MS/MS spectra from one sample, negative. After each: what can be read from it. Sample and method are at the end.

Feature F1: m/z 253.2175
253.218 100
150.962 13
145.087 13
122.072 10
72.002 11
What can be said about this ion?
The ion is C16H29O2-. This scan alone may not settle the call. Retention 697 s. Energy setting: 77.

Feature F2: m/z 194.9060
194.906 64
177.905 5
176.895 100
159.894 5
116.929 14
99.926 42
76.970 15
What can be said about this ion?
Likely inorganic or metal-containing ion. Retention 697 s. Energy setting: 77.

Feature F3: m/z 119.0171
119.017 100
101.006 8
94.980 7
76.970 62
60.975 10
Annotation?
Tentative composition C4H7O2S-. Likely class: Sulfonyls. Retention 695 s. Energy setting: 77.
Peak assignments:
  m/z 60.975 CHOS- (C3H6O lost)
  m/z 76.970 CHO2S- (C3H6 lost)
  m/z 101.006 C4H5OS- (H2O lost)
  m/z 119.017 C4H7O2S- precursor

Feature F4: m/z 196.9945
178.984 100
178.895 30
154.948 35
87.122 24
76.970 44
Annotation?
Likely inorganic or metal-containing ion. Retention 695 s. Energy setting: 77.

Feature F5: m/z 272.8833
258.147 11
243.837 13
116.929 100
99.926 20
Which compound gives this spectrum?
Likely inorganic or metal-containing ion. Retention 692 s. Energy setting: 77.

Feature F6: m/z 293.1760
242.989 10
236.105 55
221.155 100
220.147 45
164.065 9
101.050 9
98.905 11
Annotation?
Candidate ion formulas, none certain: C17H25O4- (66% of fragment height). Retention 694 s. Energy setting: 77.

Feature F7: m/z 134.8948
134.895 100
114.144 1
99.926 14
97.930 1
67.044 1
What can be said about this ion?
Likely inorganic or metal-containing ion. Retention 698 s. Energy setting: 77.

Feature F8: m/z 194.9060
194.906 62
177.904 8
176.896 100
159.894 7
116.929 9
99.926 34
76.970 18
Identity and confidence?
Likely inorganic or metal-containing ion. Retention 691 s. Energy setting: 77.

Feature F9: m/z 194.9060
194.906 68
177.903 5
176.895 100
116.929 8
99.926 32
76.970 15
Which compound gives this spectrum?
Likely inorganic or metal-containing ion. Retention 694 s. Energy setting: 77.

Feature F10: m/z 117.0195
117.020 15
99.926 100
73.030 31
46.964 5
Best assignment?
Tentative composition C4H5O4-. The spectrum may be mixed. Retention 699 s. Energy setting: 77.

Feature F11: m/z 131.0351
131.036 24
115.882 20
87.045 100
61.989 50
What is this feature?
Tentative composition C5H7O4-. Retention 691 s. Energy setting: 77.
Peak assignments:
  m/z 87.045 C4H7O2- (CO2 lost)
  m/z 131.036 C5H7O4- precursor

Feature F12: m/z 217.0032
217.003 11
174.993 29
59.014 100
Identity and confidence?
Neutral losses: C2H2O to 174.993. Candidate ion formulas, none certain: C4H11O6P2- (72% of fragment height); C5H5N4O4S- (72% of fragment height). If right, neutral C4H12O6P2, [M-H]-. If C4H11O6P2-: fragment formulas: 174.993 C2H9O5P2-, 59.014 C2H3O2-. Retention 700 s. Energy setting: 77.

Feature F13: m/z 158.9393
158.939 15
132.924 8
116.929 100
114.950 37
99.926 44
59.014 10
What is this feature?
Likely metal adduct ion. Retention 693 s. Energy setting: 77.

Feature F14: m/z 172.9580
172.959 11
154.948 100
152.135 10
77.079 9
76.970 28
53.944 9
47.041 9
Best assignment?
Tentative composition C2H5O5S2-. This scan alone may not settle the call. Retention 701 s. Energy setting: 77.
Peak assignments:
  m/z 76.970 CHO2S- (CH4O3S lost)
  m/z 154.948 C2H3O4S2- (H2O lost)
  m/z 172.959 C2H5O5S2- precursor

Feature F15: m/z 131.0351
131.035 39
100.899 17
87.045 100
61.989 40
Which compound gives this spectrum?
Tentative composition C5H7O4-. Retention 702 s. Energy setting: 77.
Peak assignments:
  m/z 87.045 C4H7O2- (CO2 lost)
  m/z 131.035 C5H7O4- precursor

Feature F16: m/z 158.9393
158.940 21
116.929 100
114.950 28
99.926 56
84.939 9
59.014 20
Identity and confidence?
Likely inorganic or metal-containing ion. Retention 697 s. Energy setting: 77.

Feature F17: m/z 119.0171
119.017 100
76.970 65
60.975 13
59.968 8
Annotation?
Tentative composition C4H7O2S-. Likely class: Sulfonyls. Retention 702 s. Energy setting: 77.
Peak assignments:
  m/z 60.975 CHOS- (C3H6O lost)
  m/z 76.970 CHO2S- (C3H6 lost)
  m/z 119.017 C4H7O2S- precursor

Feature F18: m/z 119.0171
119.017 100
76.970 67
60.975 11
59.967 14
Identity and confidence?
Tentative composition C4H7O2S-. Likely class: Sulfonyls. Retention 691 s. Energy setting: 77.
Peak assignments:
  m/z 60.975 CHOS- (C3H6O lost)
  m/z 76.970 CHO2S- (C3H6 lost)
  m/z 119.017 C4H7O2S- precursor

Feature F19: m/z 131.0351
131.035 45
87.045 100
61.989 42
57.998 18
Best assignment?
Tentative composition C5H7O4-. Retention 698 s. Energy setting: 77.
Peak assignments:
  m/z 87.045 C4H7O2- (CO2 lost)
  m/z 131.035 C5H7O4- precursor

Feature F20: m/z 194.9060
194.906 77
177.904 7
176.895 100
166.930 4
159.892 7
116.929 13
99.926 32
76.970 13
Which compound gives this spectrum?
Likely inorganic or metal-containing ion. Retention 700 s. Energy setting: 77.

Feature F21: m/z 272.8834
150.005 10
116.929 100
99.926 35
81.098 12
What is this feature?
Likely inorganic or metal-containing ion. Retention 700 s. Energy setting: 77.

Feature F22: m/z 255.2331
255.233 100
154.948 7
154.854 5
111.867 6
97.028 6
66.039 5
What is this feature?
The ion is C16H31O2-. This scan alone may not settle the call. Retention 692 s. Energy setting: 77.

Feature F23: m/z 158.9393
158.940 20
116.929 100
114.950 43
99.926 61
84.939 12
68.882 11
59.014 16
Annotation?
Likely inorganic or metal-containing ion. Retention 700 s. Energy setting: 77.

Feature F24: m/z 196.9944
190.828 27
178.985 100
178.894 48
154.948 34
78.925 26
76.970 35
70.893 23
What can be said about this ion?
Likely inorganic or metal-containing ion. Retention 701 s. Energy setting: 77.

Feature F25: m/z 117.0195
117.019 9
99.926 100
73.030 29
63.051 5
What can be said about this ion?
The ion is C4H5O4-. The spectrum may be mixed. Retention 692 s. Energy setting: 77.

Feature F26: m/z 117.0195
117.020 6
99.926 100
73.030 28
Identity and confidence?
The ion is C4H5O4-. The spectrum may be mixed. Retention 695 s. Energy setting: 77.

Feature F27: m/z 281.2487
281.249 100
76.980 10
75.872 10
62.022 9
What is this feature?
The ion is C18H33O2-. This scan alone may not settle the call. Retention 692 s. Energy setting: 77.

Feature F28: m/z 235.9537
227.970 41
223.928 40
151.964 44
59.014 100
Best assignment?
Likely inorganic or metal-containing ion. The spectrum may be mixed. Retention 703 s. Energy setting: 77.

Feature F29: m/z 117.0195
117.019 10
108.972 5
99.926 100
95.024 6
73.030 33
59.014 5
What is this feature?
The ion is C4H5O4-. The spectrum may be mixed. Retention 703 s. Energy setting: 77.

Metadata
Mass spectrometer: Thermo Orbitrap Exploris 240
Run type: blank
This injection: material: Bacterial cells
Title: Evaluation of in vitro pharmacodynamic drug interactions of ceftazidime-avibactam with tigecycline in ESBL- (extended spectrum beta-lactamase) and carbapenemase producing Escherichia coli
